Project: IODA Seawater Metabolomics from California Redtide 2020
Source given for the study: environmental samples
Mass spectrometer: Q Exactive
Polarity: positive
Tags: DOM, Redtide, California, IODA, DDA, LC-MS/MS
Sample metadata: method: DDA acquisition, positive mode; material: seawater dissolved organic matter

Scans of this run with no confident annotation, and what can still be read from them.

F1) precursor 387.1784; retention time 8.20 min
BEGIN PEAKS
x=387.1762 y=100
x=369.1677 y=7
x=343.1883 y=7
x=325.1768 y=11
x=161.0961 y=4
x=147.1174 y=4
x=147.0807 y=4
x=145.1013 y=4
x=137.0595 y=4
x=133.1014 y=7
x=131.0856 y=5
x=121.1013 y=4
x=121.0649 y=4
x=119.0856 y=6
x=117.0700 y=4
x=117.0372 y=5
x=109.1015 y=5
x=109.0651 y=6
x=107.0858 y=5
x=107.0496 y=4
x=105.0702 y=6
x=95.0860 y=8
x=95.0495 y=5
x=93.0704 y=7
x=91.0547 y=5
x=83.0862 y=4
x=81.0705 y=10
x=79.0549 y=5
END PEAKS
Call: Ion C20H28NaO6+, likely [M+Na]+ of C20H28O6; structure open. This scan alone may not settle the call. Confidence 0.71.
Assigned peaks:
  387.1762 C20H28NaO6+ (precursor)
  369.1677 C20H26NaO5+ loss of H2O
  343.1883 C19H28NaO4+ loss of CO2
  325.1768 C19H26NaO3+ loss of CH2O3
  161.0961 C11H13O+
  147.1174 C11H15+
  147.0807 C10H11O+
  145.1013 C11H13+
  137.0595 C8H9O2+
  133.1014 C10H13+
  131.0856 C10H11+
  121.1013 C9H13+
  121.0649 C8H9O+
  119.0856 C9H11+
  117.0700 C9H9+
  109.1015 C8H13+
  109.0651 C7H9O+
  107.0858 C8H11+
  107.0496 C7H7O+
  105.0702 C8H9+
  95.0860 C7H11+
  95.0495 C6H7O+
  93.0704 C7H9+
  91.0547 C7H7+
  83.0862 C6H11+
  81.0705 C6H9+
  79.0549 C6H7+

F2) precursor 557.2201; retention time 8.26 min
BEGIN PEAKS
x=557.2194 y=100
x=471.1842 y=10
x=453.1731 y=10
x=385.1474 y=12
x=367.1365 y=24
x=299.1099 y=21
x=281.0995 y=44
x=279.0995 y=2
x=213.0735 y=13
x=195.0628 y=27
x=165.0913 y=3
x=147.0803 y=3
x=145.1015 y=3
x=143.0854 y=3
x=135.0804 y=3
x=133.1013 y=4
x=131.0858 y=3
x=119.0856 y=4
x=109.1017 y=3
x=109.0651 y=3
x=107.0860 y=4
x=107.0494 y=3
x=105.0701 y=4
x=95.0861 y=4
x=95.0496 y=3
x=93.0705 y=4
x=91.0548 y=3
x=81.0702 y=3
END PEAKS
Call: [M+Na]+ of C24H38O13, probably CC(O)CC(=O)OC(C)CC(=O)OC(C)CC(=O)OC(C)CC(=O)OC(C)CC(=O)OC(C)CC(=O)O. Likely class: Carboxylic acids and derivatives. Confidence 0.76.
Possible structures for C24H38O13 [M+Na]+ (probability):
  CC(O)CC(=O)OC(C)CC(=O)OC(C)CC(=O)OC(C)CC(=O)OC(C)CC(=O)OC(C)CC(=O)O (76%)
  something else (24%)
Assigned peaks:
  557.2194 C24H38NaO13+ (precursor)
  471.1842 C20H32NaO11+ loss of C4H6O2
  453.1731 C20H30NaO10+
  385.1474 C16H26NaO9+
  367.1365 C16H24NaO8+
  299.1099 C12H20NaO7+
  281.0995 C12H18NaO6+
  213.0735 C8H14NaO5+
  195.0628 C8H12NaO4+
  165.0913 C10H13O2+
  147.0803 C10H11O+
  145.1015 C11H13+
  143.0854 C11H11+
  135.0804 C9H11O+
  133.1013 C10H13+
  131.0858 C10H11+
  119.0856 C9H11+
  109.1017 C8H13+
  109.0651 C7H9O+
  107.0860 C8H11+
  107.0494 C7H7O+
  105.0701 C8H9+
  95.0861 C7H11+
  95.0496 C6H7O+
  93.0705 C7H9+
  91.0548 C7H7+
  81.0702 C6H9+

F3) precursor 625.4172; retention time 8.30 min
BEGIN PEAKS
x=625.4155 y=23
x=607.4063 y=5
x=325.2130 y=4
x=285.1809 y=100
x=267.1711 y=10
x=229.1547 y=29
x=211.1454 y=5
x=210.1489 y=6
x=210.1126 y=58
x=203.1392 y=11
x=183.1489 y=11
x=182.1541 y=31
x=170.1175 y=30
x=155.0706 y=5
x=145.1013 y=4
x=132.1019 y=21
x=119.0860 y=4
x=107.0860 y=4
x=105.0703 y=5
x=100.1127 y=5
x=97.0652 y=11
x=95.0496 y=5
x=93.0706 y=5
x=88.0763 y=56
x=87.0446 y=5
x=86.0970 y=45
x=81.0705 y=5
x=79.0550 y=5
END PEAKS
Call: Ion C32H57N4O8+, likely [M+H]+ of C32H56N4O8; structure open. Confidence 0.76.
Assigned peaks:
  625.4155 C32H57N4O8+ (precursor)
  607.4063 C32H55N4O7+ loss of H2O
  325.2130 C17H29N2O4+
  285.1809 C14H25N2O4+
  267.1711 C14H23N2O3+
  229.1547 C11H21N2O3+
  210.1489 C12H20NO2+
  210.1126 C11H16NO3+
  203.1392 C9H19N2O3+
  183.1489 C10H19N2O+
  182.1541 C11H20NO+
  170.1175 C9H16NO2+
  155.0706 C8H11O3+
  145.1013 C11H13+
  132.1019 C6H14NO2+
  119.0860 C9H11+
  107.0860 C8H11+
  105.0703 C8H9+
  100.1127 C6H14N+
  97.0652 C6H9O+
  95.0496 C6H7O+
  93.0706 C7H9+
  88.0763 C4H10NO+
  87.0446 C4H7O2+
  86.0970 C5H12N+
  81.0705 C6H9+
  79.0550 C6H7+

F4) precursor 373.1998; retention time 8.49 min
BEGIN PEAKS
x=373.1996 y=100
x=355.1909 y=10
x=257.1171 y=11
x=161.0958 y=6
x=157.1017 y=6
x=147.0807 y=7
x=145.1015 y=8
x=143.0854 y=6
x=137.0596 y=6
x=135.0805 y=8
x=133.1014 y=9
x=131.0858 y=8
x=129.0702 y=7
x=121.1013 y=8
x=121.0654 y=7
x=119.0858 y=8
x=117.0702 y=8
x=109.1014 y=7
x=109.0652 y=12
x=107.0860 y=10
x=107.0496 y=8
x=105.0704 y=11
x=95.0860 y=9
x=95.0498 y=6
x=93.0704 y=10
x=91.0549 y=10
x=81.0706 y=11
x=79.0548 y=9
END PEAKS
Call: Tentative composition C22H29O5+. Confidence 0.77.
Assigned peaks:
  373.1996 C22H29O5+ (precursor)
  355.1909 C22H27O4+ loss of H2O
  257.1171 C16H17O3+
  161.0958 C11H13O+
  157.1017 C12H13+
  147.0807 C10H11O+
  145.1015 C11H13+
  143.0854 C11H11+
  137.0596 C8H9O2+
  135.0805 C9H11O+
  133.1014 C10H13+
  131.0858 C10H11+
  129.0702 C10H9+
  121.1013 C9H13+
  121.0654 C8H9O+
  119.0858 C9H11+
  117.0702 C9H9+
  109.1014 C8H13+
  109.0652 C7H9O+
  107.0860 C8H11+
  107.0496 C7H7O+
  105.0704 C8H9+
  95.0860 C7H11+
  95.0498 C6H7O+
  93.0704 C7H9+
  91.0549 C7H7+
  81.0706 C6H9+
  79.0548 C6H7+

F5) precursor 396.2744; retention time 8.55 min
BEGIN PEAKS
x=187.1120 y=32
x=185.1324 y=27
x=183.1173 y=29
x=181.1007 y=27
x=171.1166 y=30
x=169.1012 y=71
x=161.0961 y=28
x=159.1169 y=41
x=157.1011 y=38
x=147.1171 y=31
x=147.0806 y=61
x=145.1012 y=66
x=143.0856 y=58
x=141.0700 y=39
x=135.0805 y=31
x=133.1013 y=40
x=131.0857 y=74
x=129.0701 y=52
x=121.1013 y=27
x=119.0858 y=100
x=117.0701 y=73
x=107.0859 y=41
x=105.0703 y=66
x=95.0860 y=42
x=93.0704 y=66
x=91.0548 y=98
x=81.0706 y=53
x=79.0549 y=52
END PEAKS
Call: Ion C22H38NO5+, likely [M+NH4]+ of C22H34O5; structure open. Confidence 0.89.
Assigned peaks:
  187.1120 C13H15O+
  185.1324 C14H17+
  183.1173 C14H15+
  181.1007 C14H13+
  171.1166 C13H15+
  169.1012 C13H13+
  161.0961 C11H13O+
  159.1169 C12H15+
  157.1011 C12H13+
  147.1171 C11H15+
  147.0806 C10H11O+
  145.1012 C11H13+
  143.0856 C11H11+
  141.0700 C11H9+
  135.0805 C9H11O+
  133.1013 C10H13+
  131.0857 C10H11+
  129.0701 C10H9+
  121.1013 C9H13+
  119.0858 C9H11+
  117.0701 C9H9+
  107.0859 C8H11+
  105.0703 C8H9+
  95.0860 C7H11+
  93.0704 C7H9+
  91.0548 C7H7+
  81.0706 C6H9+
  79.0549 C6H7+

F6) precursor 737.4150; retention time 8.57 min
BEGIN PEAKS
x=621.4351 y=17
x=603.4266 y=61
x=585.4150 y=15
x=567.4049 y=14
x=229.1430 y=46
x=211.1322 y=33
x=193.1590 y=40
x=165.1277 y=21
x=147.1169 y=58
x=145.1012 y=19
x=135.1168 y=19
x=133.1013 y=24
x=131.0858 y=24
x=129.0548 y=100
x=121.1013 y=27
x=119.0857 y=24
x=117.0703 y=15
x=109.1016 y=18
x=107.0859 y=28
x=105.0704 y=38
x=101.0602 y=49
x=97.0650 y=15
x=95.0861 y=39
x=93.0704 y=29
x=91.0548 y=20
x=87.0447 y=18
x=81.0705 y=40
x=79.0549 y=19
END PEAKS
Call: Low-mass fragments fit 165.1277 C11H17O+, 147.1169 C11H15+, 145.1012 C11H13+, 135.1168 C10H15+, 133.1013 C10H13+, 131.0858 C10H11+, 129.0548 C6H9O3+, 121.1013 C9H13+, 119.0857 C9H11+, 117.0703 C9H9+, 109.1016 C8H13+, 107.0859 C8H11+, 105.0704 C8H9+, 101.0602 C5H9O2+, 97.0650 C6H9O+, 95.0861 C7H11+, 93.0704 C7H9+, 91.0548 C7H7+, 81.0705 C6H9+. Commonly read as 91.0548 (benzyl or tropylium), though other structures fit.

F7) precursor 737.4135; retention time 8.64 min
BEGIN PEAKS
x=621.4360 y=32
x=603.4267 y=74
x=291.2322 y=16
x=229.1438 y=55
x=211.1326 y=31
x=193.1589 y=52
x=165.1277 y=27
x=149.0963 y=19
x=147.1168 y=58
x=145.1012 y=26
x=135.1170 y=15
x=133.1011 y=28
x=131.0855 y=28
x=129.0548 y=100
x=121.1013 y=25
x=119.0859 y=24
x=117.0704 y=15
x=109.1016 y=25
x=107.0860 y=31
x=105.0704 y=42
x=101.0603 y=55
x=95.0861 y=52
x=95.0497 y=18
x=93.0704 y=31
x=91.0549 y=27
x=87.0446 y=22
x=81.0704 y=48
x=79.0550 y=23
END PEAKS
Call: Low-mass fragments fit 165.1277 C11H17O+, 149.0963 C10H13O+, 147.1168 C11H15+, 145.1012 C11H13+, 135.1170 C10H15+, 133.1011 C10H13+, 131.0855 C10H11+, 129.0548 C6H9O3+, 121.1013 C9H13+, 119.0859 C9H11+, 117.0704 C9H9+, 109.1016 C8H13+, 107.0860 C8H11+, 105.0704 C8H9+, 101.0603 C5H9O2+, 95.0861 C7H11+, 95.0497 C6H7O+, 93.0704 C7H9+, 91.0549 C7H7+, 87.0446 C4H7O2+, 81.0704 C6H9+. Commonly read as 91.0549 (benzyl or tropylium), though other structures fit.

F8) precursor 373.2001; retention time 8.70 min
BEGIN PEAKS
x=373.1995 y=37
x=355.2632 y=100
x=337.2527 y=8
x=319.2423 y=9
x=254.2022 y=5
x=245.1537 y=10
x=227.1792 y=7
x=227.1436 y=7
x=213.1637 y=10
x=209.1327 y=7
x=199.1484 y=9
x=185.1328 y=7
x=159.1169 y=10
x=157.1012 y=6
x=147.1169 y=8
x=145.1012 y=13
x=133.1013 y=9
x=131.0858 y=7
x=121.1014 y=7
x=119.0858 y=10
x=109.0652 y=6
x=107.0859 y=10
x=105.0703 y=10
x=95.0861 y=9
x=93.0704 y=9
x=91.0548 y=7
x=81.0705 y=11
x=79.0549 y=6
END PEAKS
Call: Tentative composition C22H29O5+. This scan alone may not settle the call.

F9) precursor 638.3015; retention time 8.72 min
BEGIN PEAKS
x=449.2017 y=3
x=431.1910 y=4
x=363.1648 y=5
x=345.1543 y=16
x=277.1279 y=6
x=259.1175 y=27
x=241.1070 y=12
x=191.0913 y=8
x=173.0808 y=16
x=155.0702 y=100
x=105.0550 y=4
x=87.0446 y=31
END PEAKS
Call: [M+NH4]+ of C28H44O15, probably CC(O)CC(=O)OC(C)CC(=O)OC(C)CC(=O)OC(C)CC(=O)OC(C)CC(=O)OC(C)CC(=O)OC(C)CC(=O)O. Likely class: Carboxylic acids and derivatives. Confidence 0.75.
Possible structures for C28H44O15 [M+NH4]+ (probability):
  CC(O)CC(=O)OC(C)CC(=O)OC(C)CC(=O)OC(C)CC(=O)OC(C)CC(=O)OC(C)CC(=O)OC(C)CC(=O)O (75%)
  something else (25%)
Assigned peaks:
  431.1910 C20H31O10+
  363.1648 C16H27O9+
  345.1543 C16H25O8+
  277.1279 C12H21O7+
  259.1175 C12H19O6+
  241.1070 C12H17O5+
  191.0913 C8H15O5+
  173.0808 C8H13O4+
  155.0702 C8H11O3+
  105.0550 C4H9O3+
  87.0446 C4H7O2+

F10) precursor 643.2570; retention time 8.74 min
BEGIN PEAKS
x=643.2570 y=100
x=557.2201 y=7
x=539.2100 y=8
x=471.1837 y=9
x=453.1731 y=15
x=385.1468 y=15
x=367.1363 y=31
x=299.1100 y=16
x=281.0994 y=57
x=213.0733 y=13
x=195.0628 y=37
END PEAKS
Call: [M+Na]+ of C28H44O15, probably CC(O)CC(=O)OC(C)CC(=O)OC(C)CC(=O)OC(C)CC(=O)OC(C)CC(=O)OC(C)CC(=O)OC(C)CC(=O)O. Likely class: Carboxylic acids and derivatives. Confidence 0.80.
Possible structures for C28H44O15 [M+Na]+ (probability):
  CC(O)CC(=O)OC(C)CC(=O)OC(C)CC(=O)OC(C)CC(=O)OC(C)CC(=O)OC(C)CC(=O)OC(C)CC(=O)O (80%)
  something else (20%)
Assigned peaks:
  643.2570 C28H44NaO15+ (precursor)
  557.2201 C24H38NaO13+ loss of C4H6O2
  539.2100 C24H36NaO12+
  471.1837 C20H32NaO11+
  453.1731 C20H30NaO10+
  385.1468 C16H26NaO9+
  367.1363 C16H24NaO8+
  299.1100 C12H20NaO7+
  281.0994 C12H18NaO6+
  213.0733 C8H14NaO5+
  195.0628 C8H12NaO4+

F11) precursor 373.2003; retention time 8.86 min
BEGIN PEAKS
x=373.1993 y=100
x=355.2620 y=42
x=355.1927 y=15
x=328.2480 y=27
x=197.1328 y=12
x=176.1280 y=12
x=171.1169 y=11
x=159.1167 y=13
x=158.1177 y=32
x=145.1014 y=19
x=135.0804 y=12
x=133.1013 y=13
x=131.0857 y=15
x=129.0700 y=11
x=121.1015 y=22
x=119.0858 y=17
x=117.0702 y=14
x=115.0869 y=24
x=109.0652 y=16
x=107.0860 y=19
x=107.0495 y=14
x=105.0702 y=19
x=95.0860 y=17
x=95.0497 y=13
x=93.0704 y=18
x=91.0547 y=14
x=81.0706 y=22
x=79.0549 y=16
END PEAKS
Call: Composition C22H29O5+; not identified further. This scan alone may not settle the call. Confidence 0.92.
Assigned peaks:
  373.1993 C22H29O5+ (precursor)
  197.1328 C15H17+
  171.1169 C13H15+
  159.1167 C12H15+
  145.1014 C11H13+
  135.0804 C9H11O+
  133.1013 C10H13+
  131.0857 C10H11+
  129.0700 C10H9+
  121.1015 C9H13+
  119.0858 C9H11+
  117.0702 C9H9+
  109.0652 C7H9O+
  107.0860 C8H11+
  107.0495 C7H7O+
  105.0702 C8H9+
  95.0860 C7H11+
  95.0497 C6H7O+
  93.0704 C7H9+
  91.0547 C7H7+
  81.0706 C6H9+
  79.0549 C6H7+

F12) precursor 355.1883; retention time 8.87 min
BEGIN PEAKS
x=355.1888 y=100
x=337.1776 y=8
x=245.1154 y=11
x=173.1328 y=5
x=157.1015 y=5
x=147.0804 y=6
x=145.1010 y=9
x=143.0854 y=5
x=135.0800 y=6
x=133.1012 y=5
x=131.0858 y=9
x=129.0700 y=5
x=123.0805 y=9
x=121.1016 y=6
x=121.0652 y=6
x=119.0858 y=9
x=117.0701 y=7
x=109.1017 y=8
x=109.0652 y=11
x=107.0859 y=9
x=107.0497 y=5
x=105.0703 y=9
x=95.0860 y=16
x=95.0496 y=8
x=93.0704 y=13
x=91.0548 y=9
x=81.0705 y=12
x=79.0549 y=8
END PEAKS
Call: Ion C20H28NaO4+, likely [M+Na]+ of C20H28O4; structure open. This ion alone may not settle the call. Confidence 0.73.
Assigned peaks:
  355.1888 C20H28NaO4+ (precursor)
  337.1776 C20H26NaO3+ loss of H2O
  245.1154 C13H18NaO3+
  173.1328 C13H17+
  157.1015 C12H13+
  147.0804 C10H11O+
  145.1010 C11H13+
  143.0854 C11H11+
  135.0800 C9H11O+
  133.1012 C10H13+
  131.0858 C10H11+
  129.0700 C10H9+
  123.0805 C8H11O+
  121.1016 C9H13+
  121.0652 C8H9O+
  119.0858 C9H11+
  117.0701 C9H9+
  109.1017 C8H13+
  109.0652 C7H9O+
  107.0859 C8H11+
  107.0497 C7H7O+
  105.0703 C8H9+
  95.0860 C7H11+
  95.0496 C6H7O+
  93.0704 C7H9+
  91.0548 C7H7+
  81.0705 C6H9+
  79.0549 C6H7+

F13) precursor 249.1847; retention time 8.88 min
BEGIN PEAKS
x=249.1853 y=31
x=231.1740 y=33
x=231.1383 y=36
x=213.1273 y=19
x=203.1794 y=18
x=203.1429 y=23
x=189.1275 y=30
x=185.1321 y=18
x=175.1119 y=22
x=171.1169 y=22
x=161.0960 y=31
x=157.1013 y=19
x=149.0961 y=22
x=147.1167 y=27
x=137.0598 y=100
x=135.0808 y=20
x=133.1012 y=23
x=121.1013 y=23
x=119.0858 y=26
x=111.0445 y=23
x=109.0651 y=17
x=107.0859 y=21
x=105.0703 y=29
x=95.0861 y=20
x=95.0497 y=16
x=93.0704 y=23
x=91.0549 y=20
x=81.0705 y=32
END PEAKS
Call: Ion C16H25O2+, likely [M+H]+ of C16H24O2; structure open. Confidence 0.74.
Assigned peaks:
  249.1853 C16H25O2+ (precursor)
  231.1740 C16H23O+ loss of H2O
  203.1794 C15H23+ loss of CH2O2
  203.1429 C14H19O+ loss of C2H6O
  189.1275 C13H17O+ loss of C3H8O
  185.1321 C14H17+ loss of C2H8O2
  175.1119 C12H15O+ loss of C4H10O
  171.1169 C13H15+ loss of C3H10O2
  161.0960 C11H13O+ loss of C5H12O
  149.0961 C10H13O+
  147.1167 C11H15+
  137.0598 C8H9O2+
  135.0808 C9H11O+
  133.1012 C10H13+
  121.1013 C9H13+
  119.0858 C9H11+
  111.0445 C6H7O2+
  109.0651 C7H9O+
  107.0859 C8H11+
  105.0703 C8H9+
  95.0861 C7H11+
  95.0497 C6H7O+
  93.0704 C7H9+
  91.0549 C7H7+
  81.0705 C6H9+

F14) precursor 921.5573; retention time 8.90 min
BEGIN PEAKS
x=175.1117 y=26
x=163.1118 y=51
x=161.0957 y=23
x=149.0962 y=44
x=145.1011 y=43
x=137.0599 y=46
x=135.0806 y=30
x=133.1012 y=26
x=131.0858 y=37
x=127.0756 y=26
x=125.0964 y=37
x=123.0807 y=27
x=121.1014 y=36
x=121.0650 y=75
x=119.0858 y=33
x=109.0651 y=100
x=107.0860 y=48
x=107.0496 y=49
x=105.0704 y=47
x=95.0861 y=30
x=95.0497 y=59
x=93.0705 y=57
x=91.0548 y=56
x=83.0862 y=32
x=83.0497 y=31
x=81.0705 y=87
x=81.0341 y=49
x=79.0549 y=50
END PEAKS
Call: Tentative composition C50H81O15+. Confidence 0.55.
Assigned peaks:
  175.1117 C12H15O+
  163.1118 C11H15O+
  161.0957 C11H13O+
  149.0962 C10H13O+
  145.1011 C11H13+
  137.0599 C8H9O2+
  135.0806 C9H11O+
  133.1012 C10H13+
  131.0858 C10H11+
  127.0756 C7H11O2+
  125.0964 C8H13O+
  123.0807 C8H11O+
  121.1014 C9H13+
  121.0650 C8H9O+
  119.0858 C9H11+
  109.0651 C7H9O+
  107.0860 C8H11+
  107.0496 C7H7O+
  105.0704 C8H9+
  95.0861 C7H11+
  95.0497 C6H7O+
  93.0705 C7H9+
  91.0548 C7H7+
  83.0862 C6H11+
  83.0497 C5H7O+
  81.0705 C6H9+
  81.0341 C5H5O+
  79.0549 C6H7+

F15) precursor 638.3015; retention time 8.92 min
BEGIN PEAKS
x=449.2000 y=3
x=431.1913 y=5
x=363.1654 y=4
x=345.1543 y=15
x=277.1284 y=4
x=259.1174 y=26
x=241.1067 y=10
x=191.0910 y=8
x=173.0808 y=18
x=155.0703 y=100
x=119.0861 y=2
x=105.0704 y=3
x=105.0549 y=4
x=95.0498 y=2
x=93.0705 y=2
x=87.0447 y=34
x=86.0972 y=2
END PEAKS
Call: [M+NH4]+ of C28H44O15, probably CC(O)CC(=O)OC(C)CC(=O)OC(C)CC(=O)OC(C)CC(=O)OC(C)CC(=O)OC(C)CC(=O)OC(C)CC(=O)O. Likely class: Carboxylic acids and derivatives. Confidence 0.74.
Possible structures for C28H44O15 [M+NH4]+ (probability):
  CC(O)CC(=O)OC(C)CC(=O)OC(C)CC(=O)OC(C)CC(=O)OC(C)CC(=O)OC(C)CC(=O)OC(C)CC(=O)O (74%)
  something else (26%)
Assigned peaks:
  431.1913 C20H31O10+
  363.1654 C16H27O9+
  345.1543 C16H25O8+
  259.1174 C12H19O6+
  241.1067 C12H17O5+
  191.0910 C8H15O5+
  173.0808 C8H13O4+
  155.0703 C8H11O3+
  105.0549 C4H9O3+
  87.0447 C4H7O2+

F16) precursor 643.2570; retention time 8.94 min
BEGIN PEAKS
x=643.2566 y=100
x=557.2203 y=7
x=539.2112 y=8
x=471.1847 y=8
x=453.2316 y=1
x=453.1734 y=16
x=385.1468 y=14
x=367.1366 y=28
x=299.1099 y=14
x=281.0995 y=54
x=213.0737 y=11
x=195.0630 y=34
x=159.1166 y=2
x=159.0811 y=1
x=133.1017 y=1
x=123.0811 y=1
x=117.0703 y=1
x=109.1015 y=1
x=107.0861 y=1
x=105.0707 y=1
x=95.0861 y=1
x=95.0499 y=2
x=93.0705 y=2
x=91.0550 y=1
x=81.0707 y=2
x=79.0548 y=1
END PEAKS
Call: [M+Na]+ of C28H44O15; best candidate, uncertain: CC(O)CC(=O)OC(C)CC(=O)OC(C)CC(=O)OC(C)CC(=O)OC(C)CC(=O)OC(C)CC(=O)OC(C)CC(=O)O. Likely class: Carboxylic acids and derivatives. Confidence 0.53.
Possible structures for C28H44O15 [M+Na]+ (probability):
  CC(O)CC(=O)OC(C)CC(=O)OC(C)CC(=O)OC(C)CC(=O)OC(C)CC(=O)OC(C)CC(=O)OC(C)CC(=O)O (53%)
  something else (47%)
Assigned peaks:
  643.2566 C28H44NaO15+ (precursor)
  557.2203 C24H38NaO13+ loss of C4H6O2
  471.1847 C20H32NaO11+
  453.1734 C20H30NaO10+
  385.1468 C16H26NaO9+
  367.1366 C16H24NaO8+
  299.1099 C12H20NaO7+
  281.0995 C12H18NaO6+
  213.0737 C8H14NaO5+
  195.0630 C8H12NaO4+

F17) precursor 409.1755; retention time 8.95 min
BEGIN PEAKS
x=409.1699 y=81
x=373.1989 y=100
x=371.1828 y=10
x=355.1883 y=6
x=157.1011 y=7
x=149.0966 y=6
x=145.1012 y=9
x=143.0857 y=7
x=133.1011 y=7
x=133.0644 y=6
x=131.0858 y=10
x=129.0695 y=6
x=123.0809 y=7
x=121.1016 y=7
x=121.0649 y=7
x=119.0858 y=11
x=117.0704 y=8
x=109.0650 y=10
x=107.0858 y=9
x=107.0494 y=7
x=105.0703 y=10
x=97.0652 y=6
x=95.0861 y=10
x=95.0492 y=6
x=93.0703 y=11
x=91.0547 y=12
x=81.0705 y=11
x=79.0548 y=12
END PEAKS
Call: Losses from the precursor: HCl to 373.1989. Low-mass fragments fit 157.1011 C12H13+, 149.0966 C10H13O+, 145.1012 C11H13+, 143.0857 C11H11+, 133.1011 C10H13+, 131.0858 C10H11+, 123.0809 C8H11O+, 121.1016 C9H13+, 121.0649 C8H9O+, 119.0858 C9H11+, 117.0704 C9H9+, 109.0650 C7H9O+, 107.0858 C8H11+, 107.0494 C7H7O+, 105.0703 C8H9+, 97.0652 C6H9O+, 95.0861 C7H11+, 95.0492 C6H7O+, 93.0703 C7H9+, 91.0547 C7H7+, 81.0705 C6H9+, 79.0548 C6H7+.

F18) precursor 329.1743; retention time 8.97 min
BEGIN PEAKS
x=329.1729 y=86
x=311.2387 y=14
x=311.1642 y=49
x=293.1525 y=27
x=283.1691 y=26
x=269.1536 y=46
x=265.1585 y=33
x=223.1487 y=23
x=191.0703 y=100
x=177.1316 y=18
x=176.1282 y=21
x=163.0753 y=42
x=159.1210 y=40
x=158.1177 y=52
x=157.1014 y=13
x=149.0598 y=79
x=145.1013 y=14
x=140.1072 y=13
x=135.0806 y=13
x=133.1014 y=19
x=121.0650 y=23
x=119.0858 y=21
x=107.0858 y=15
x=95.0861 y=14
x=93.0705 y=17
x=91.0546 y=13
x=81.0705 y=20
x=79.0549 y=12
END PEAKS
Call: Losses from the precursor: H2O to 311.1642, CH2O2 to 283.1691, C2H4O2 to 269.1536, CH2O2 + H2O to 265.1585. Low-mass fragments fit 158.1177 C8H16NO2+, 157.1014 C12H13+, 145.1013 C11H13+, 140.1072 C8H14NO+, 135.0806 C9H11O+, 133.1014 C10H13+, 121.0650 C8H9O+, 119.0858 C9H11+, 107.0858 C8H11+, 95.0861 C7H11+, 93.0705 C7H9+, 91.0546 C7H7+, 81.0705 C6H9+.

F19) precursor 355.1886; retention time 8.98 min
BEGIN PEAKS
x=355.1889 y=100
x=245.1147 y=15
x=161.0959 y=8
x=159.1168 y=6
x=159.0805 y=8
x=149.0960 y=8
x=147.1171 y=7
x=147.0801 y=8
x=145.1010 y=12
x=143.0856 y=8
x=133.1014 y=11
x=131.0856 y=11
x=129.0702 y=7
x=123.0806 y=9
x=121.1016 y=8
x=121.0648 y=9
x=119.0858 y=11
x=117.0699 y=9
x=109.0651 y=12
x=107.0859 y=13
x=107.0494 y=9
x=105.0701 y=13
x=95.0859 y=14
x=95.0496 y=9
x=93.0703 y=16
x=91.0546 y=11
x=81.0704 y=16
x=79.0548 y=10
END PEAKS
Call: Tentative composition C20H28NaO4+. This ion alone may not settle the call. Confidence 0.85.
Assigned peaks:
  355.1889 C20H28NaO4+ (precursor)
  245.1147 C13H18NaO3+
  161.0959 C11H13O+
  159.1168 C12H15+
  159.0805 C11H11O+
  149.0960 C10H13O+
  147.1171 C11H15+
  147.0801 C10H11O+
  145.1010 C11H13+
  143.0856 C11H11+
  133.1014 C10H13+
  131.0856 C10H11+
  129.0702 C10H9+
  123.0806 C8H11O+
  121.1016 C9H13+
  121.0648 C8H9O+
  119.0858 C9H11+
  117.0699 C9H9+
  109.0651 C7H9O+
  107.0859 C8H11+
  107.0494 C7H7O+
  105.0701 C8H9+
  95.0859 C7H11+
  95.0496 C6H7O+
  93.0703 C7H9+
  91.0546 C7H7+
  81.0704 C6H9+
  79.0548 C6H7+
